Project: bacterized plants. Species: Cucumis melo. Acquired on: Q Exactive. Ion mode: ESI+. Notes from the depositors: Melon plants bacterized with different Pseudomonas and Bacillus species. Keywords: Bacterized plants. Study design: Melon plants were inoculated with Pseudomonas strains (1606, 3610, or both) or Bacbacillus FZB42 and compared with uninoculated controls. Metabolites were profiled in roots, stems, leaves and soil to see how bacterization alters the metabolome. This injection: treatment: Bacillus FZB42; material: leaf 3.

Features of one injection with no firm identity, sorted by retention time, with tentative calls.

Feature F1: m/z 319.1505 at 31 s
over 30%: 157.0973 [C7H13N2O2+]
10 to 30%: 85.0398 [C3H5N2O+], 139.0866 [C7H11N2O+]
up to 10%: 85.0286 [C4H5O2+]
Ion formula probably C13H23N2O7+.

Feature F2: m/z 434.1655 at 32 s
over 30%: 272.1128 [C12H18NO6+]
10 to 30%: 236.0916 [C12H14NO4+], 254.1021 [C12H16NO5+]
up to 10%: 85.0285 [C4H5O2+], 120.0808, 194.0815, 198.0763 [C9H12NO4+], 206.0807, 218.0812, 434.1648 [C18H28NO11+ (precursor)]
Ion formula probably C18H28NO11+.

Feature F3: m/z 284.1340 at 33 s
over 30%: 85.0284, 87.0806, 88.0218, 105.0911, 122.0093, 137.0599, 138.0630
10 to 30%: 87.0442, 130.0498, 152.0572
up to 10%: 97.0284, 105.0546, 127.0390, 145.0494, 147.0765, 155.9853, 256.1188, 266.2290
Ion formula probably C13H19N2O5+. The selected precursor is its M+1 isotope peak.

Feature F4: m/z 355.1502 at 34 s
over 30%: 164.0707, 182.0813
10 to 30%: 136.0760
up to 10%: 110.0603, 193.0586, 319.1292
Ranked ion formulas (unconfirmed): C16H23N2O7+ (score 0.58, explains 85%). The first would be C16H22N2O7 as [M+H]+. Assuming C16H23N2O7+: assigned ions: 319.1292 C16H19N2O5+, 182.0813 C9H12NO3+, 164.0707 C9H10NO2+, 136.0760 C8H10NO+, 110.0603 C6H8NO+.

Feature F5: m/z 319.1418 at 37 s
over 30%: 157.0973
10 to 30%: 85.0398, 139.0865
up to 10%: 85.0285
Low-mass fragments fit 85.0398 C3H5N2O+. Ranked ion formulas (unconfirmed): C15H19N4O4+ (score 0.10, explains 100%).

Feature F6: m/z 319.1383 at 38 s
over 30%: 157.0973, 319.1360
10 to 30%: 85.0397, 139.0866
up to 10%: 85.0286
Low-mass fragments fit 85.0397 C3H5N2O+, 85.0286 C4H5O2+.

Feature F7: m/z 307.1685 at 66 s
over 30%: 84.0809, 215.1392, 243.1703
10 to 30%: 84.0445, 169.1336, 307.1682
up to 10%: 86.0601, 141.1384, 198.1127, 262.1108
Ranked ion formulas (unconfirmed): C13H27N2O4S+ (score 0.77, explains 97%). The first would be C13H26N2O4S as [M+H]+. Assuming C13H27N2O4S+: fragments: 262.1108 C11H20NO4S+, 243.1703 C12H23N2O3+, 215.1392 C10H19N2O3+, 169.1336 C9H17N2O+, 86.0601 C4H8NO+, 84.0809 C5H10N+, 84.0445 C4H6NO+.

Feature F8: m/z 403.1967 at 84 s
over 30%: 121.0648 [C8H9O+], 205.1225 [C13H17O2+]
10 to 30%: 93.0699 [C7H9+], 159.1170 [C12H15+], 223.1330 [C13H19O3+]
up to 10%: 83.0493 [C5H7O+], 91.0542, 127.0753 [C7H11O2+], 137.0961, 139.0753, 149.0962, 155.1067 [C9H15O2+], 177.1275, 187.1116 [C13H15O+]
Ion C19H31O9+, likely [M+H]+ of C19H30O9; structure open.
